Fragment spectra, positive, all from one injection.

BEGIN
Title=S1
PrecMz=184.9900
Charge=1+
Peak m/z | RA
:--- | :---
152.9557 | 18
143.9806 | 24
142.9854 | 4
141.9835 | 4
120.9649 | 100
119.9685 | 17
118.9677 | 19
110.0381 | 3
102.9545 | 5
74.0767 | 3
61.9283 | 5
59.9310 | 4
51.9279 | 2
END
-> Likely inorganic or metal-containing ion. (p = 0.80). Eluted at 9.8 min.

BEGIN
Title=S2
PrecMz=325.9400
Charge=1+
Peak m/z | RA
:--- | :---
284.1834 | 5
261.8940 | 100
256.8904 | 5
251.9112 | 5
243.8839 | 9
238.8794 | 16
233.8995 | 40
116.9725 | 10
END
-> Likely inorganic or metal-containing ion. (p = 0.80). Eluted at 9.7 min.

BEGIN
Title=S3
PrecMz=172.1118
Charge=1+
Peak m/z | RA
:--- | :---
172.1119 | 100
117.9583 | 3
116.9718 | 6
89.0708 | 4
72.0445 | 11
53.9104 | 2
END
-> Tentative composition C12H14N+. This scan alone may not settle the call. Eluted at 10.5 min.

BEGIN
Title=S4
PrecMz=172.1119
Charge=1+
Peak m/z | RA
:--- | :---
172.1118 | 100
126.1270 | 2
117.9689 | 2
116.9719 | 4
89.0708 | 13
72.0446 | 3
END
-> Tentative composition C12H14N+. This scan alone may not settle the call. Eluted at 10.1 min.

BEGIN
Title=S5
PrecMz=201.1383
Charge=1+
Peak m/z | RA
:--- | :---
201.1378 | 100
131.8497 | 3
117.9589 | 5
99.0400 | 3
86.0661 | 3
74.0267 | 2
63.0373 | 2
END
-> Tentative composition C13H17N2+. This scan alone may not settle the call. Eluted at 9.8 min.

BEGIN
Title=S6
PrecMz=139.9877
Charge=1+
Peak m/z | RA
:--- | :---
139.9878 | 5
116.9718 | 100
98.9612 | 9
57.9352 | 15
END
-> Likely inorganic or metal-containing ion. (p = 0.80). Eluted at 9.8 min.

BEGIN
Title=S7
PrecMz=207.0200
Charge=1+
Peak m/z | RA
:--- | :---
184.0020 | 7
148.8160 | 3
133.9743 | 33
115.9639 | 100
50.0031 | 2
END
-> Likely inorganic or metal-containing ion. This scan alone may not settle the call. (p = 0.78). Eluted at 10.2 min.

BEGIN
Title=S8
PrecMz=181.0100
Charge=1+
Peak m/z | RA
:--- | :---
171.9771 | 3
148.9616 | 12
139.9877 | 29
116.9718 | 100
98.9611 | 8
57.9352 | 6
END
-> Likely inorganic or metal-containing ion. (p = 0.80). Eluted at 10.4 min.

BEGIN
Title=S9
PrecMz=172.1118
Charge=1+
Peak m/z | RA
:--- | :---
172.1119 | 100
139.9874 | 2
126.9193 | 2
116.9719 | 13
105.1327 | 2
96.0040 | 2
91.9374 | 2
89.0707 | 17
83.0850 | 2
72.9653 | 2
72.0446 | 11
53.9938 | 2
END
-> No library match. No confident formula. Eluted at 9.8 min.

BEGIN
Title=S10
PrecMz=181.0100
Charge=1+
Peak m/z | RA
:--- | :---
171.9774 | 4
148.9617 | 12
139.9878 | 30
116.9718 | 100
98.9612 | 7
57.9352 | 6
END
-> Likely inorganic or metal-containing ion. (p = 0.80). Eluted at 10.1 min.

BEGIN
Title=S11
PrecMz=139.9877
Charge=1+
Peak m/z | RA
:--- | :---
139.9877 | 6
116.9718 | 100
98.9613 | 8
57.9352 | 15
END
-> Likely inorganic or metal-containing ion. (p = 0.80). Eluted at 10.3 min.

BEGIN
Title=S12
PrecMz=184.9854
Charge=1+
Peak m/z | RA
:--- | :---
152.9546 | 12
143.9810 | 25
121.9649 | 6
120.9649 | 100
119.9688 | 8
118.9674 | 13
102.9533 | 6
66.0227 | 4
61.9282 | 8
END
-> Likely inorganic or metal-containing ion. (p = 0.80). Eluted at 10.3 min.

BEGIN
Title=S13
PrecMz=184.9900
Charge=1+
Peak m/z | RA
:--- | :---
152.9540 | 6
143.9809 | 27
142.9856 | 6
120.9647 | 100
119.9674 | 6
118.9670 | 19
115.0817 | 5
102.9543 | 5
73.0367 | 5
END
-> Likely inorganic or metal-containing ion. (p = 0.80). Eluted at 10.2 min.

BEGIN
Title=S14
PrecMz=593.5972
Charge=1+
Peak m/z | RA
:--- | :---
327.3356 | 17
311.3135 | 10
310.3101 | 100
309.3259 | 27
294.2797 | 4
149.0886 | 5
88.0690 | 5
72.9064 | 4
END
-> [M+H]+ of C38H76N2O2; probably CCCCCCCCCCCCCCCCCC(=O)NCCNC(=O)CCCCCCCCCCCCCCCCC or a near isomer. Class: Fatty Acyls. (p = 0.75). Eluted at 9.9 min.
Annotated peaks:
  327.3356 C20H43N2O+
  310.3101 C20H40NO+
  309.3259 C20H41N2+
  294.2797 C19H36NO+
Ranked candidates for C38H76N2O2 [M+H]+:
  CCCCCCCCCCCCCCCCCC(=O)NCCNC(=O)CCCCCCCCCCCCCCCCC (75%)
  not listed (25%)

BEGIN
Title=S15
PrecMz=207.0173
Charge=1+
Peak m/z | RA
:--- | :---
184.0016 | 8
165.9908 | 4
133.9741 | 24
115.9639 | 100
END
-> Likely inorganic or metal-containing ion. (p = 0.80). Eluted at 10.1 min.

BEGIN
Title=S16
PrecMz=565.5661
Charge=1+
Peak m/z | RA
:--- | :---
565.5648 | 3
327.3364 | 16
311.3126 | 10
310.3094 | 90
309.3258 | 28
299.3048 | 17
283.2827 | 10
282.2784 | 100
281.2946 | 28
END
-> [M+H]+ of C36H72N2O2; probably N-[2-(hexadecanoylamino)ethyl]octadecanamide, CCCCCCCCCCCCCCCCCC(=O)NCCNC(=O)CCCCCCCCCCCCCCC or a near isomer. (p = 0.73). Eluted at 10.0 min.
Annotated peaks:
  565.5648 C36H73N2O2+ precursor
  327.3364 C20H43N2O+
  310.3094 C20H40NO+
  309.3258 C20H41N2+
  299.3048 C18H39N2O+
  282.2784 C18H36NO+
  281.2946 C18H37N2+
Ranked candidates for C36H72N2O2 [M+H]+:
  N-[2-(hexadecanoylamino)ethyl]octadecanamide, CCCCCCCCCCCCCCCCCC(=O)NCCNC(=O)CCCCCCCCCCCCCCC (73%)
  not listed (27%)

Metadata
Species: Rattus
Instrument: Q Exactive
Preparation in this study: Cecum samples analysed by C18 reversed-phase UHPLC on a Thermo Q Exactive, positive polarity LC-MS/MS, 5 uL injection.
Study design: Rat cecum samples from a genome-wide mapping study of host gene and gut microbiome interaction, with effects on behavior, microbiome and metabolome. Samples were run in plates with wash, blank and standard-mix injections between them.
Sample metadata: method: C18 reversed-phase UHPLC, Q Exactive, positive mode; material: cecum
Data set: SEED - Rat Cecum
Tags: SEED, CMI, rat, cecum
